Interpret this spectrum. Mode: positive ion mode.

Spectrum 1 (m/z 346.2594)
81.0713 33
93.0715 25
95.0860 26 (C7H11+)
97.0653 24 (C6H9O+)
99.0446 36 (C5H7O2+)
99.0820 25
107.0859 33 (C8H11+)
109.0664 24
109.1015 29 (C8H13+)
123.0807 37
125.0600 33 (C7H9O2+)
125.0962 55
133.1015 23 (C10H13+)
139.1118 26 (C9H15O+)
142.1230 25
155.1066 42 (C9H15O2+)
160.1355 54
173.1174 58 (C9H17O3+)
189.1144 26 (C12H15NO+•)
189.1304 25
196.1334 23
211.1328 32
232.1549 27 (C11H22NO4+)
275.2002 26 (C18H27O2+ (H9NO3 lost))
293.2162 37
311.2269 43
313.1639 29
346.2586 100 (C18H36NO5+ precursor)
Annotation: Ion formula C18H36NO5+; adduct and structure open. This scan alone may not settle the call. Retention 197 s.

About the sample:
Organism listed for the study: Homo sapiens
Instrument: Q Exactive
Preparation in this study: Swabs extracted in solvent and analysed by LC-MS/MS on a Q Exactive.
Run details: area: button; material: car surface swab
Study: MS Group 3 through 3
Keywords: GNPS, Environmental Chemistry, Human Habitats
